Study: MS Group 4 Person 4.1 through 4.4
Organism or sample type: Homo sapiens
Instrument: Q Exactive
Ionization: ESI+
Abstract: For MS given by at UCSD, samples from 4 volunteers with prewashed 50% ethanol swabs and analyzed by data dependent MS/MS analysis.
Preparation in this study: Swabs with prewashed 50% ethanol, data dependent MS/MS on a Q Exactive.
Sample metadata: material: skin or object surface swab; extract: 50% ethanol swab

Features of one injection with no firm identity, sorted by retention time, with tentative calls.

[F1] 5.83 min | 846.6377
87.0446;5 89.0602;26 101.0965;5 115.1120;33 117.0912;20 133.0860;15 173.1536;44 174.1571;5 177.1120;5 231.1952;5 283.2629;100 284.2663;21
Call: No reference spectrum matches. No confident formula. Fragments with one fitting formula: 117.0912 C6H13O2+, 115.1120 C7H15O+, 89.0602 C4H9O2+, 87.0446 C4H7O2+. Often a marker: 89.0602 (polyethylene glycol unit); isomers are possible.

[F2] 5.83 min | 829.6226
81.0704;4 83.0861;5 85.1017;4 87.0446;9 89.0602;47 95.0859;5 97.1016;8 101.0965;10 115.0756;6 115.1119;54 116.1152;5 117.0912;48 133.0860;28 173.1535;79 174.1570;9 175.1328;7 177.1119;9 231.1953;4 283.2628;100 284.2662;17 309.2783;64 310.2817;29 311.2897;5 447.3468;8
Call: Best ion formula, uncertain: C43H89O14+. Another ion of the same compound would help confirm this. Confidence 0.66.
Peak formulas, by exact mass: 81.0704 = C6H9+; 83.0861 = C6H11+; 85.1017 = C6H13+; 87.0446 = C4H7O2+; 89.0602 = C4H9O2+; 95.0859 = C7H11+; 97.1016 = C7H13+; 101.0965 = C6H13O+; 115.0756 = C6H11O2+; 115.1119 = C7H15O+; 117.0912 = C6H13O2+; 173.1535 = C10H21O2+; 175.1328 = C9H19O3+; 231.1953 = C13H27O3+; 283.2628 = C18H35O2+; 309.2783 = C20H37O2+; 447.3468 = C28H47O4+

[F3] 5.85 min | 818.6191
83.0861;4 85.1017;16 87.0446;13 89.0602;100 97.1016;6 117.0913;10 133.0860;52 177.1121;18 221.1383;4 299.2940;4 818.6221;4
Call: Tentatively CCCCCCCCCCCCCCCOCCOCCOCCOCCOCCOCCOCCOCCOCCOCCOCCOCCOCCO or a related isomer (C41H84O14, [M+NH4]+). Confidence 0.50.
Peak formulas, by exact mass: 83.0861 = C6H11+; 85.1017 = C6H13+; 87.0446 = C4H7O2+; 89.0602 = C4H9O2+; 97.1016 = C7H13+; 117.0913 = C6H13O2+; 221.1383 = C10H21O5+; 299.2940 = C19H39O2+; 818.6221 = C41H88NO14+ precursor
Possible structures for C41H84O14 [M+NH4]+ (probability): CCCCCCCCCCCCCCCOCCOCCOCCOCCOCCOCCOCCOCCOCCOCCOCCOCCOCCO 0.50; other 0.50

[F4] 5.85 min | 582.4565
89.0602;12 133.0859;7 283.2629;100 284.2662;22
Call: [M+NH4]+ of C30H60O9; probably CCCCCCCCCCCCCCCC(=O)OCCOCCOCCOCCOCCOCCOCCO or a near isomer. Confidence 0.75.
Peak formulas, by exact mass: 89.0602 = C4H9O2+; 283.2629 = C18H35O2+
Possible structures for C30H60O9 [M+NH4]+ (probability): CCCCCCCCCCCCCCCC(=O)OCCOCCOCCOCCOCCOCCOCCO 0.75; other 0.25

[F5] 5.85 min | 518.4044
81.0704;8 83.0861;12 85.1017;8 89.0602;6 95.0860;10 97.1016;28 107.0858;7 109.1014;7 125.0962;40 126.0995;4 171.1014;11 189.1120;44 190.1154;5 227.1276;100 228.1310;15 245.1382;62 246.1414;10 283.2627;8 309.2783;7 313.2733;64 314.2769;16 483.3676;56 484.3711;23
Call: Best ion formula, uncertain: C28H56NO7+.
Peak formulas, by exact mass: 81.0704 = C6H9+; 83.0861 = C6H11+; 85.1017 = C6H13+; 95.0860 = C7H11+; 97.1016 = C7H13+; 107.0858 = C8H11+; 109.1014 = C8H13+; 125.0962 = C8H13O+; 171.1014 = C9H15O3+; 189.1120 = C9H17O4+; 227.1276 = C12H19O4+; 245.1382 = C12H21O5+; 283.2627 = C18H35O2+; 309.2783 = C20H37O2+; 313.2733 = C19H37O3+; 483.3676 = C28H51O6+ (loss of H2O + NH3)

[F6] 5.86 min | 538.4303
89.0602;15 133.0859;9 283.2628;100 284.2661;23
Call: [M+NH4]+ of C28H56O8; probably CCCCCCCCCCCCCCCC(=O)OCCOCCOCCOCCOCCOCCO or a near isomer. Confidence 0.72.
Peak formulas, by exact mass: 283.2628 = C18H35O2+
Possible structures for C28H56O8 [M+NH4]+ (probability): CCCCCCCCCCCCCCCC(=O)OCCOCCOCCOCCOCCOCCO 0.72; other 0.28

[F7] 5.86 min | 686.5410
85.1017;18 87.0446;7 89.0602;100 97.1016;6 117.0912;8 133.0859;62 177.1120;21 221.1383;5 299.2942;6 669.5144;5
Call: Tentatively CCCCCCCCCCCCCCCOCCOCCOCCOCCOCCOCCOCCOCCOCCOCCO or a related isomer (C35H72O11, [M+NH4]+). Confidence 0.52.
Peak formulas, by exact mass: 85.1017 = C6H13+; 87.0446 = C4H7O2+; 89.0602 = C4H9O2+; 97.1016 = C7H13+; 117.0912 = C6H13O2+; 221.1383 = C10H21O5+; 299.2942 = C19H39O2+; 669.5144 = C35H73O11+ (loss of NH3)
Possible structures for C35H72O11 [M+NH4]+ (probability): CCCCCCCCCCCCCCCOCCOCCOCCOCCOCCOCCOCCOCCOCCOCCO 0.40; other 0.60

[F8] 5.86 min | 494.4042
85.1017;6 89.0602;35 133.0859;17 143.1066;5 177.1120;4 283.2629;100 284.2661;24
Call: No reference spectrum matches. Candidate ion formulas, none certain: C26H56NO7+, score 0.21. Fragments with one fitting formula: 89.0602 C4H9O2+, 85.1017 C6H13+. Often a marker: 89.0602 (polyethylene glycol unit); isomers are possible.

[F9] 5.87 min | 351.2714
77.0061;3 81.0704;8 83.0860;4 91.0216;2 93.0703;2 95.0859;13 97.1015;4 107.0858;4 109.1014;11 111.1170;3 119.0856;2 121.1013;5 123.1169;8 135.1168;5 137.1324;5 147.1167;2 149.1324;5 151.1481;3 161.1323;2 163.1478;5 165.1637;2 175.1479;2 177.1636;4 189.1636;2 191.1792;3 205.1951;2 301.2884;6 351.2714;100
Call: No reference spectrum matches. Candidate ion formulas, none certain: C22H39OS+, score 0.38. Fragments with one fitting formula: 165.1637 C12H21+, 163.1478 C12H19+, 161.1323 C12H17+, 151.1481 C11H19+, 149.1324 C11H17+, 147.1167 C11H15+, 137.1324 C10H17+, 135.1168 C10H15+, 123.1169 C9H15+, 121.1013 C9H13+, 119.0856 C9H11+, 111.1170 C8H15+, 109.1014 C8H13+, 107.0858 C8H11+, 97.1015 C7H13+, 95.0859 C7H11+, 93.0703 C7H9+, 83.0860 C6H11+, 81.0704 C6H9+.

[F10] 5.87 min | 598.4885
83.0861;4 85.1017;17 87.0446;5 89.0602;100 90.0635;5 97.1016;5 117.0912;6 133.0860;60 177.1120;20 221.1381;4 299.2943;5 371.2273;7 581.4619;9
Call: Tentatively CCCCCCCCCCCCCCCOCCOCCOCCOCCOCCOCCOCCOCCO or a related isomer (C31H64O9, [M+NH4]+). Confidence 0.68.
Peak formulas, by exact mass: 83.0861 = C6H11+; 85.1017 = C6H13+; 87.0446 = C4H7O2+; 97.1016 = C7H13+; 117.0912 = C6H13O2+; 299.2943 = C19H39O2+; 371.2273 = C16H35O9+; 581.4619 = C31H65O9+ (loss of NH3)
Possible structures for C31H64O9 [M+NH4]+ (probability): CCCCCCCCCCCCCCCOCCOCCOCCOCCOCCOCCOCCOCCO 0.68; other 0.32

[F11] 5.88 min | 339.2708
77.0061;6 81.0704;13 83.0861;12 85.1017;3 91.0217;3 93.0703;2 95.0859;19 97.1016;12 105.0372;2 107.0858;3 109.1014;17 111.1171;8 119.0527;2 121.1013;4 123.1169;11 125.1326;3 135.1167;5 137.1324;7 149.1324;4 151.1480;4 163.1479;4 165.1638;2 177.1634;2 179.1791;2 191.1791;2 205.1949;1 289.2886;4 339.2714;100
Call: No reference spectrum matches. Candidate ion formulas, none certain: C21H39OS+, score 0.83. If C21H39OS+: peaks explained: 289.2886 C21H37+, 205.1949 C15H25+, 191.1791 C14H23+, 179.1791 C13H23+, 177.1634 C13H21+, 165.1638 C12H21+, 163.1479 C12H19+, 151.1480 C11H19+, 149.1324 C11H17+, 137.1324 C10H17+, 135.1167 C10H15+, 125.1326 C9H17+, 123.1169 C9H15+, 121.1013 C9H13+, 119.0527 C5H11OS+, 111.1171 C8H15+, 109.1014 C8H13+, 107.0858 C8H11+, 105.0372 C4H9OS+, 97.1016 C7H13+, 95.0859 C7H11+, 93.0703 C7H9+, 91.0217 C3H7OS+, 85.1017 C6H13+, 83.0861 C6H11+, 81.0704 C6H9+, 77.0061 C2H5OS+.

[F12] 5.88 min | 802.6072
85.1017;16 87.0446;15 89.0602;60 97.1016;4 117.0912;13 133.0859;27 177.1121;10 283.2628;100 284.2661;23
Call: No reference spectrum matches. No confident formula. Fragments with one fitting formula: 117.0912 C6H13O2+, 89.0602 C4H9O2+, 87.0446 C4H7O2+, 85.1017 C6H13+. Often a marker: 89.0602 (polyethylene glycol unit); isomers are possible.

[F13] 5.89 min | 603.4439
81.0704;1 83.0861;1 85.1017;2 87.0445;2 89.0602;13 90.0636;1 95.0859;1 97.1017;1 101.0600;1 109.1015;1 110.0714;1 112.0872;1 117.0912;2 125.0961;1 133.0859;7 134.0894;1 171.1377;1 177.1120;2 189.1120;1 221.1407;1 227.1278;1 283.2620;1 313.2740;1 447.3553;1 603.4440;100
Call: C31H64NaO9+; most likely C31H64O9 as [M+Na]+. No structure assigned. Another ion of the same compound would help confirm this. Confidence 0.82.
Peak formulas, by exact mass: 81.0704 = C6H9+; 83.0861 = C6H11+; 85.1017 = C6H13+; 87.0445 = C4H7O2+; 95.0859 = C7H11+; 97.1017 = C7H13+; 101.0600 = C5H9O2+; 109.1015 = C8H13+; 117.0912 = C6H13O2+; 125.0961 = C8H13O+; 171.1377 = C10H19O2+; 189.1120 = C9H17O4+; 227.1278 = C12H19O4+; 283.2620 = C18H35O2+; 313.2740 = C19H37O3+; 603.4440 = C31H64NaO9+ precursor

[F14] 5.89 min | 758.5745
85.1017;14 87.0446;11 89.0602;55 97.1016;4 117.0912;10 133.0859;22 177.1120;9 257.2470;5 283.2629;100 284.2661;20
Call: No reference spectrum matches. Candidate ion formulas, none certain: C42H80NO10+, score 0.27. Fragments with one fitting formula: 117.0912 C6H13O2+, 89.0602 C4H9O2+, 87.0446 C4H7O2+, 85.1017 C6H13+. Often a marker: 89.0602 (polyethylene glycol unit); isomers are possible.

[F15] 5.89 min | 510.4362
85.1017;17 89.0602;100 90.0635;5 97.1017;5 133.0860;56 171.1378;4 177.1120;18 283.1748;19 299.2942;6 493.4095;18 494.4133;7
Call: Tentatively CCCCCCCCCCCCCCCOCCOCCOCCOCCOCCOCCO or a related isomer (C27H56O7, [M+NH4]+). Likely class: Organooxygen compounds. Confidence 0.51.
Peak formulas, by exact mass: 85.1017 = C6H13+; 97.1017 = C7H13+; 171.1378 = C10H19O2+; 283.1748 = C12H27O7+; 493.4095 = C27H57O7+ (loss of NH3)
Possible structures for C27H56O7 [M+NH4]+ (probability): CCCCCCCCCCCCCCCOCCOCCOCCOCCOCCOCCO 0.51; other 0.49

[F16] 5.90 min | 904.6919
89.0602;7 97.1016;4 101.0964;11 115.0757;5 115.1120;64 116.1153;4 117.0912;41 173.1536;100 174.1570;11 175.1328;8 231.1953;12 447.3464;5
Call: Best ion formula, uncertain: C46H98NO15+. Likely class: Organooxygen compounds. Confidence 0.66.
Peak formulas, by exact mass: 89.0602 = C4H9O2+; 97.1016 = C7H13+; 101.0964 = C6H13O+; 115.0757 = C6H11O2+; 115.1120 = C7H15O+; 117.0912 = C6H13O2+; 173.1536 = C10H21O2+; 175.1328 = C9H19O3+; 231.1953 = C13H27O3+; 447.3464 = C28H47O4+
Possible structures for C46H94O15 [M+NH4]+ (probability): CCCCOCC(C)OCC(C)OCC(C)OCC(C)OCC(C)OCC(C)OCC(C)OCC(C)OCC(C)OCC(C)OCC(C)OCC(C)OCC(C)OCC(C)O 0.43; CCCCOC(C)COC(C)COC(C)COC(C)COC(C)COC(C)COC(C)COC(C)COC(C)COC(C)COC(C)COC(C)COC(C)COC(C)CO 0.09; other 0.48

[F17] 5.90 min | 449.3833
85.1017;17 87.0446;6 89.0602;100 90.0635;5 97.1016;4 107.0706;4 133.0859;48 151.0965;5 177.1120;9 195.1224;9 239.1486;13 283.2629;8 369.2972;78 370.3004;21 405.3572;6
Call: Tentatively CCCCCCCCCCCCCCCOCCOCCOCCOCCOCCO or a related isomer (C25H52O6, [M+H]+). Confidence 0.51.
Peak formulas, by exact mass: 85.1017 = C6H13+; 87.0446 = C4H7O2+; 97.1016 = C7H13+; 107.0706 = C4H11O3+; 151.0965 = C6H15O4+; 195.1224 = C8H19O5+; 239.1486 = C10H23O6+; 405.3572 = C23H49O5+ (loss of C2H4O)
Possible structures for C25H52O6 [M+H]+ (probability): CCCCCCCCCCCCCCCOCCOCCOCCOCCOCCO 0.51; other 0.49

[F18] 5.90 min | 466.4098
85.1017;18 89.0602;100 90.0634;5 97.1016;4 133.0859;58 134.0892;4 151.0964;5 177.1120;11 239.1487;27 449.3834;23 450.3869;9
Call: Tentatively CCCCCCCCCCCCCCCOCCOCCOCCOCCOCCO or a related isomer (C25H52O6, [M+NH4]+). Likely class: Organooxygen compounds. Confidence 0.54.
Peak formulas, by exact mass: 85.1017 = C6H13+; 97.1016 = C7H13+; 151.0964 = C6H15O4+; 239.1487 = C10H23O6+; 449.3834 = C25H53O6+ (loss of NH3)
Possible structures for C25H52O6 [M+NH4]+ (probability): CCCCCCCCCCCCCCCOCCOCCOCCOCCOCCO 0.54; other 0.46

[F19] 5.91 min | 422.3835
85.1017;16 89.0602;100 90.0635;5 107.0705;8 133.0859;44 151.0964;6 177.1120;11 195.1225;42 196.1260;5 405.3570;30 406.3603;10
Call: Tentatively 2-[2-[2-(2-pentadecoxyethoxy)ethoxy]ethoxy]ethanol, CCCCCCCCCCCCCCCOCCOCCOCCOCCO or a related isomer (C23H48O5, [M+NH4]+). Confidence 0.53.
Peak formulas, by exact mass: 85.1017 = C6H13+; 107.0705 = C4H11O3+; 151.0964 = C6H15O4+; 195.1225 = C8H19O5+; 405.3570 = C23H49O5+ (loss of NH3)
Possible structures for C23H48O5 [M+NH4]+ (probability): 2-[2-[2-(2-pentadecoxyethoxy)ethoxy]ethoxy]ethanol, CCCCCCCCCCCCCCCOCCOCCOCCOCCO 0.53; other 0.47
